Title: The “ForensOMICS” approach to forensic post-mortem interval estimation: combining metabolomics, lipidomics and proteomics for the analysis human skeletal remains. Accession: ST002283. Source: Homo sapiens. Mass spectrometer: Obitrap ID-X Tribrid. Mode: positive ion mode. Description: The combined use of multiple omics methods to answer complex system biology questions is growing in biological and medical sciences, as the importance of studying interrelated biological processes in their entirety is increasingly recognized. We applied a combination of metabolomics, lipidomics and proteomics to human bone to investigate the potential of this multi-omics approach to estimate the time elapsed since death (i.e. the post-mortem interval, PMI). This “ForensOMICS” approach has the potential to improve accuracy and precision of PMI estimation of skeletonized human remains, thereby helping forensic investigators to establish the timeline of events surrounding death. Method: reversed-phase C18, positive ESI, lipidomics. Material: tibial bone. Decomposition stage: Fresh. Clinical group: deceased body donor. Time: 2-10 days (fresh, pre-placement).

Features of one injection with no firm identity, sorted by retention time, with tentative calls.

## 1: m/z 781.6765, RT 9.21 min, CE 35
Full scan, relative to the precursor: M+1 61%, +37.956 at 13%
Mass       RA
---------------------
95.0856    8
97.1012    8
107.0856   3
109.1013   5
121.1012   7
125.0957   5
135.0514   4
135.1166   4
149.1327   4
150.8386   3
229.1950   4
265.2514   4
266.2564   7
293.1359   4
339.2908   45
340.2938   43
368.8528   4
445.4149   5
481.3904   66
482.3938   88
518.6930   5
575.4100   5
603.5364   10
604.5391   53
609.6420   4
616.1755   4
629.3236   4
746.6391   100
Ion formula C47H90NO7+; adduct and structure open. The selected precursor is its M+1 isotope peak.

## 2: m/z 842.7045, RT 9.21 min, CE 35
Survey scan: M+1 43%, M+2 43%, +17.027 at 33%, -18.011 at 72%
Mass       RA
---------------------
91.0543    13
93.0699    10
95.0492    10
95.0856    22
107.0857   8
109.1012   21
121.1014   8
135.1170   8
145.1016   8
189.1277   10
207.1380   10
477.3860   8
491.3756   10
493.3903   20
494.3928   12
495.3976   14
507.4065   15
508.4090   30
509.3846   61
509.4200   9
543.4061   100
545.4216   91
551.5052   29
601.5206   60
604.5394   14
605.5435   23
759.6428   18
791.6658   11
Small ions: 145.1016 C11H13+, 135.1170 C10H15+, 121.1014 C9H13+, 109.1012 C8H13+, 107.0857 C8H11+, 95.0856 C7H11+, 95.0492 C6H7O+, 93.0699 C7H9+, 91.0543 C7H7+. Formula: undetermined. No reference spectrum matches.

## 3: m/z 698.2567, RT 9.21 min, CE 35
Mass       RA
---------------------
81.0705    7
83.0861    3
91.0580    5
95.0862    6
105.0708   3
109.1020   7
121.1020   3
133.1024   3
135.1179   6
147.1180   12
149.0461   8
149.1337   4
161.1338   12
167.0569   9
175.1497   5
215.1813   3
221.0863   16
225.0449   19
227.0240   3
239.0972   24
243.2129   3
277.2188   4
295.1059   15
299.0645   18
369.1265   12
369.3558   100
Small ions: 149.0461 C6H5N4O+, 95.0862 C7H11+, 81.0705 C6H9+. Formula: undetermined. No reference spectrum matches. The spectrum may be mixed.

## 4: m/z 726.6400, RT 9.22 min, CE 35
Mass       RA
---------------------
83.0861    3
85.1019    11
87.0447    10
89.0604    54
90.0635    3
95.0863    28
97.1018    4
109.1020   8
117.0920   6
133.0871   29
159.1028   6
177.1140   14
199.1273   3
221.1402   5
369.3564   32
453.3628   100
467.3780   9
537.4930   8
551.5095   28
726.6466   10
Small ions: 89.0604 C4H9O2+, 87.0447 C4H7O2+, 85.1019 C6H13+. Commonly read as 89.0604 (polyethylene glycol unit), though other structures fit. Formula: undetermined. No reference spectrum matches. The spectrum may be mixed.

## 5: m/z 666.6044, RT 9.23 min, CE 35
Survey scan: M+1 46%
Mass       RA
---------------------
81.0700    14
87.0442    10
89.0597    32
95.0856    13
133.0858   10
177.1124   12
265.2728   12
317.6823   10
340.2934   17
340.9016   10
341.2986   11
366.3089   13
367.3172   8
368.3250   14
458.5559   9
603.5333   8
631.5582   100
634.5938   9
Ion formula C41H80NO5+; adduct and structure open.

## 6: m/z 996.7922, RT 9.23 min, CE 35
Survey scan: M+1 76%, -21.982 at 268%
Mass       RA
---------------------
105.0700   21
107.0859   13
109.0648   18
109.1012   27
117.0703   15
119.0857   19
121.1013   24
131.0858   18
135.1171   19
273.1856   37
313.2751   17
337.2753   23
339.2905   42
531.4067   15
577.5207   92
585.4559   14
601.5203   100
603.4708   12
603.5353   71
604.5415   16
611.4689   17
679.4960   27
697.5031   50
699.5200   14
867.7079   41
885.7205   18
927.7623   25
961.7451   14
Small ions: 135.1171 C10H15+, 131.0858 C10H11+, 121.1013 C9H13+, 119.0857 C9H11+, 117.0703 C9H9+, 109.1012 C8H13+, 109.0648 C7H9O+, 107.0859 C8H11+, 105.0700 C8H9+. Formula: undetermined. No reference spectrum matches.

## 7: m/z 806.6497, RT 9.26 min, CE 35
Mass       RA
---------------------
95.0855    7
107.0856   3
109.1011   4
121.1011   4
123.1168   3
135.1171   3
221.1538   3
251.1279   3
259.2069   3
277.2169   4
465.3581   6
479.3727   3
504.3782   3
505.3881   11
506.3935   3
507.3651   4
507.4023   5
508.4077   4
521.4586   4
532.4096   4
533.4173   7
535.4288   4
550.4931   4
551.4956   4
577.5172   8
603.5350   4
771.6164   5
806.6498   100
Probably HexCer 40:1;O2, C46H89NO8, as [M+Na]+. This ion alone may not settle the call. Confidence 0.83. The spectrum may be mixed.
Assigned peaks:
- 95.0855 = C7H11+
- 107.0856 = C8H11+
- 109.1011 = C8H13+
- 121.1011 = C9H13+
- 123.1168 = C9H15+
- 135.1171 = C10H15+
- 221.1538 = C14H21O2+
- 251.1279 = C14H19O4+
- 277.2169 = C18H29O2+
- 465.3581 = C28H49O5+
- 505.3881 = C29H54NaO5+
- 507.3651 = C28H52NaO6+
- 507.4023 = C29H56NaO5+
- 521.4586 = C33H61O4+
- 533.4173 = C31H58NaO5+
- 806.6498 = C46H89NNaO8+ (precursor)

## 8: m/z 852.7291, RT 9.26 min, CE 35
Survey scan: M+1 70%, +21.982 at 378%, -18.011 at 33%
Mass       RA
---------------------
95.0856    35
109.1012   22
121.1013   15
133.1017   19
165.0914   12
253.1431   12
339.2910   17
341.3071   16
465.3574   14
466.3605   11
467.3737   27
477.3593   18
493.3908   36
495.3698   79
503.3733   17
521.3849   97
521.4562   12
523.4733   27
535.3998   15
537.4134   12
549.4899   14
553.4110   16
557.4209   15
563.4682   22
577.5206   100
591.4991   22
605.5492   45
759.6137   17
Best ion formula, uncertain: C51H98NO8+.
Assigned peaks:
- 95.0856 = C7H11+
- 109.1012 = C8H13+
- 121.1013 = C9H13+
- 165.0914 = C10H13O2+
- 253.1431 = C14H21O4+
- 339.2910 = C21H39O3+
- 341.3071 = C24H39N+•
- 465.3574 = C28H49O5+
- 466.3605 = C35H46+•
- 467.3737 = C28H51O5+
- 493.3908 = C30H53O5+
- 495.3698 = C29H51O6+
- 521.4562 = C33H61O4+
- 523.4733 = C33H63O4+
- 537.4134 = C32H57O6+
- 549.4899 = C35H65O4+
- 553.4110 = C32H57O7+
- 563.4682 = C35H63O5+
- 577.5206 = C37H69O4+
- 591.4991 = C37H67O5+
- 605.5492 = C39H73O4+

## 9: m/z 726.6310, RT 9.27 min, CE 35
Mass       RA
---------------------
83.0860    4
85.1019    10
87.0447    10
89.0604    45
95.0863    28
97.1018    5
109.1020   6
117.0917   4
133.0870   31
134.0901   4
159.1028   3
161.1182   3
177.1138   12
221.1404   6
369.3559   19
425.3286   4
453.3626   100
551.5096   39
Small ions: 89.0604 C4H9O2+, 87.0447 C4H7O2+. Commonly read as 89.0604 (polyethylene glycol unit), though other structures fit. Formula: undetermined. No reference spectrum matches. The spectrum may be mixed.

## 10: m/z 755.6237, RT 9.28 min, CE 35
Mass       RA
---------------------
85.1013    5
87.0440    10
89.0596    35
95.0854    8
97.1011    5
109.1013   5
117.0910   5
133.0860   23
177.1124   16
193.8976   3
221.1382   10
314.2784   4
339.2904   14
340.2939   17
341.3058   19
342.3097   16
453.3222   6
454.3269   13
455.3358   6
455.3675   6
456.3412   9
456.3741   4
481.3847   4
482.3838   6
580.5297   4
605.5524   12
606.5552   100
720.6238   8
Small ions: 95.0854 C7H11+, 89.0596 C4H9O2+, 87.0440 C4H7O2+. Commonly read as 89.0596 (polyethylene glycol unit), though other structures fit. Formula: undetermined. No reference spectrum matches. The spectrum may be mixed.

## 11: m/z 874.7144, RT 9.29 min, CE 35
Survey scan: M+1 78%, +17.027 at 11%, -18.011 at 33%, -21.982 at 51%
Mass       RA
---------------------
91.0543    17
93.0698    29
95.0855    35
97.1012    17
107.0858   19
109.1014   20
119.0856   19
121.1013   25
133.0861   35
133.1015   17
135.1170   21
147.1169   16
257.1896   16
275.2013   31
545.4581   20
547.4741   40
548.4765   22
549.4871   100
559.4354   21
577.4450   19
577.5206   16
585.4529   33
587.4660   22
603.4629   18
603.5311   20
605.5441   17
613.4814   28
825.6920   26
Best ion formula, uncertain: C53H96NO8+. The call may need more than this one scan. Confidence 0.67.
Assigned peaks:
- 91.0543 = C7H7+
- 93.0698 = C7H9+
- 95.0855 = C7H11+
- 97.1012 = C7H13+
- 107.0858 = C8H11+
- 109.1014 = C8H13+
- 119.0856 = C9H11+
- 121.1013 = C9H13+
- 135.1170 = C10H15+
- 147.1169 = C11H15+
- 257.1896 = C18H25O+
- 275.2013 = C18H27O2+
- 545.4581 = C35H61O4+
- 547.4741 = C35H63O4+
- 549.4871 = C35H65O4+
- 559.4354 = C35H59O5+
- 577.4450 = C35H61O6+
- 577.5206 = C37H69O4+
- 585.4529 = C37H61O5+
- 587.4660 = C37H63O5+
- 603.4629 = C37H63O6+
- 613.4814 = C39H65O5+

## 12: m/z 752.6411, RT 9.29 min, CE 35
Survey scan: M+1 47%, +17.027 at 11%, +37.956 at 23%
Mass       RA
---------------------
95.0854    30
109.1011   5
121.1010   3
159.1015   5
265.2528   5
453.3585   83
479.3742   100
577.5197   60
Best ion formula, uncertain: C45H86NO7+.
Assigned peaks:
- 95.0854 = C7H11+
- 109.1011 = C8H13+
- 159.1015 = C8H15O3+
- 265.2528 = C18H33O+
- 453.3585 = C27H49O5+
- 479.3742 = C29H51O5+
- 577.5197 = C37H69O4+

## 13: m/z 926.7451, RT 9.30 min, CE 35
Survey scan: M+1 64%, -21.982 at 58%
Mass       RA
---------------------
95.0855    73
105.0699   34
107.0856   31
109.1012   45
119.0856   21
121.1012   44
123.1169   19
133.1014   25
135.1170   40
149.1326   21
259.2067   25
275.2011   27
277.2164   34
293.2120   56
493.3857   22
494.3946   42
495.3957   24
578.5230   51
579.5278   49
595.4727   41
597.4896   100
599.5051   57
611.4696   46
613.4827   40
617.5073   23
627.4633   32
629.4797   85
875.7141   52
Best ion formula, uncertain: C57H100NO8+.
Assigned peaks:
- 95.0855 = C7H11+
- 105.0699 = C8H9+
- 107.0856 = C8H11+
- 109.1012 = C8H13+
- 119.0856 = C9H11+
- 121.1012 = C9H13+
- 123.1169 = C9H15+
- 135.1170 = C10H15+
- 149.1326 = C11H17+
- 259.2067 = C18H27O+
- 275.2011 = C18H27O2+
- 277.2164 = C18H29O2+
- 293.2120 = C18H29O3+
- 595.4727 = C39H63O4+
- 597.4896 = C39H65O4+
- 599.5051 = C39H67O4+
- 611.4696 = C39H63O5+
- 613.4827 = C39H65O5+
- 627.4633 = C39H63O6+
- 629.4797 = C39H65O6+

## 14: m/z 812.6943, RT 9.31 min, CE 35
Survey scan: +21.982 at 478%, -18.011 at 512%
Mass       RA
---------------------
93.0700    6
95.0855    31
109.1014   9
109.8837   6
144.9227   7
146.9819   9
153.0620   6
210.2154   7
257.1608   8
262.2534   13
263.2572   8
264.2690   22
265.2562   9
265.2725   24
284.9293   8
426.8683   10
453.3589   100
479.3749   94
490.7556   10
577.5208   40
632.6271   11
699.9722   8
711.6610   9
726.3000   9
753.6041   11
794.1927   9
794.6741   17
Small ions: 109.1014 C8H13+, 95.0855 C7H11+, 93.0700 C7H9+. Formula: undetermined. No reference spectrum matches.

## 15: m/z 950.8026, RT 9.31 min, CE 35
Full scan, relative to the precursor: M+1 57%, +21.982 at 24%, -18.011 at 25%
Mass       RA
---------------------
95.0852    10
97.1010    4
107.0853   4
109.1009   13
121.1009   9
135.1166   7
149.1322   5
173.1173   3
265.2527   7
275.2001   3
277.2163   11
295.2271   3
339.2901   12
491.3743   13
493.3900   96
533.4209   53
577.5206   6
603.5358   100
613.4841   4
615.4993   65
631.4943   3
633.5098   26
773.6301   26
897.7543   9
Best ion formula, uncertain: C57H108NO9+.
Assigned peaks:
- 95.0852 = C7H11+
- 107.0853 = C8H11+
- 109.1009 = C8H13+
- 121.1009 = C9H13+
- 135.1166 = C10H15+
- 149.1322 = C11H17+
- 265.2527 = C18H33O+
- 277.2163 = C18H29O2+
- 339.2901 = C21H39O3+
- 491.3743 = C30H51O5+
- 493.3900 = C30H53O5+
- 533.4209 = C33H57O5+
- 577.5206 = C37H69O4+
- 603.5358 = C39H71O4+
- 633.5098 = C39H69O6+
- 897.7543 = C57H101O7+ loss of 2 H2O + NH3

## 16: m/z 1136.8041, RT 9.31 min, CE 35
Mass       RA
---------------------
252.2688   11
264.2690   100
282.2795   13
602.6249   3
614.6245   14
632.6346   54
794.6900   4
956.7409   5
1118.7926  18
Likely formula C60H113NO18 ([M+H]+, ion C60H114NO18+). Likely class: Sphingolipids. Confidence 0.99.
Candidates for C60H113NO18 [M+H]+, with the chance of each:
- CCCCCCCCCCCCCC=CC(O)C(COC1OC(CO)C(OC2OC(CO)C(OC3OC(CO)C(O)C(O)C3O)C(O)C2O)C(O)C1O)NC(=O)CCCCCCCCCCCCCCCCCCCCCCC: 0.22
- CCCCCCCCCCCCCC=CC(O)C(COC1OC(CO)C(O)C(OC2OC(CO)C(O)C(O)C2O)C1OC1OC(CO)C(O)C(O)C1O)NC(=O)CCCCCCCCCCCCCCCCCCCCCCC: 0.11
- CCCCCCCCCCCCCC=CC(O)C(COC1OC(COC2OC(CO)C(OC3OC(CO)C(O)C(O)C3O)C(O)C2O)C(O)C(O)C1O)NC(=O)CCCCCCCCCCCCCCCCCCCCCCC: 0.09
- iGb3Cer d18:1/24:0, CCCCCCCCCCCCCC=CC(O)C(COC1OC(CO)C(OC2OC(CO)C(O)C(OC3OC(CO)C(O)C(O)C3O)C2O)C(O)C1O)NC(=O)CCCCCCCCCCCCCCCCCCCCCCC: 0.08
- other: 0.50
Assigned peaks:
- 252.2688 = C17H34N+
- 264.2690 = C18H34N+
- 282.2795 = C18H36NO+
- 632.6346 = C42H82NO2+
- 794.6900 = C48H92NO7+
- 956.7409 = C54H102NO12+
- 1118.7926 = C60H112NO17+ loss of H2O

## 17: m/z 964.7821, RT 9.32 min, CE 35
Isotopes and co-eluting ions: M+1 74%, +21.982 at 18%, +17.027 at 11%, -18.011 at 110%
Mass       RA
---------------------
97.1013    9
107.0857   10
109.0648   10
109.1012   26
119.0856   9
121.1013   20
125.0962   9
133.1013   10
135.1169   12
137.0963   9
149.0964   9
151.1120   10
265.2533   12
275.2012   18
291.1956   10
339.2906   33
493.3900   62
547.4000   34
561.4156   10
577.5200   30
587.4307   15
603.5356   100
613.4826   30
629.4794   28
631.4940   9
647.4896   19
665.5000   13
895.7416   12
Small ions: 151.1120 C10H15O+, 149.0964 C10H13O+, 137.0963 C9H13O+, 135.1169 C10H15+, 125.0962 C8H13O+, 121.1013 C9H13+, 119.0856 C9H11+, 109.1012 C8H13+, 109.0648 C7H9O+, 107.0857 C8H11+, 97.1013 C7H13+. Formula: undetermined. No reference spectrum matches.

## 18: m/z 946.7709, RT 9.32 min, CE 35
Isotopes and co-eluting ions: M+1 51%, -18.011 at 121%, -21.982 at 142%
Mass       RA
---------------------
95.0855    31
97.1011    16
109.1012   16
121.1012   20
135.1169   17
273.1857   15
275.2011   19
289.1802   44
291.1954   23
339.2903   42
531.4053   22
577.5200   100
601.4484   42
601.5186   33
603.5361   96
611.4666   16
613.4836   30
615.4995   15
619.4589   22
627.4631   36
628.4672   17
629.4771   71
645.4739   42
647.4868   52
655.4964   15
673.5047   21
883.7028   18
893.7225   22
Best ion formula, uncertain: C55H105NNaO9+. This ion alone may not settle the call. Confidence 0.80.
Assigned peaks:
- 95.0855 = C7H11+
- 97.1011 = C7H13+
- 109.1012 = C8H13+
- 121.1012 = C9H13+
- 135.1169 = C10H15+
- 273.1857 = C18H25O2+
- 275.2011 = C18H27O2+
- 289.1802 = C18H25O3+
- 291.1954 = C18H27O3+
- 339.2903 = C21H39O3+
- 577.5200 = C37H69O4+
- 603.5361 = C39H71O4+
- 629.4771 = C37H66NaO6+
- 647.4868 = C37H68NaO7+

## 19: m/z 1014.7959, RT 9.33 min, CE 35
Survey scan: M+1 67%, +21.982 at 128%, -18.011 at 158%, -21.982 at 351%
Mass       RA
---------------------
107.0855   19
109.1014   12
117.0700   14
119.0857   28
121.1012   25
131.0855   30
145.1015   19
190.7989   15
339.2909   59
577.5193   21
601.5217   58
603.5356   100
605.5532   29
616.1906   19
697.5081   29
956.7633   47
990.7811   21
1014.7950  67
Small ions: 145.1015 C11H13+, 131.0855 C10H11+, 121.1012 C9H13+, 119.0857 C9H11+, 117.0700 C9H9+, 109.1014 C8H13+, 107.0855 C8H11+. Formula: undetermined. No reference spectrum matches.
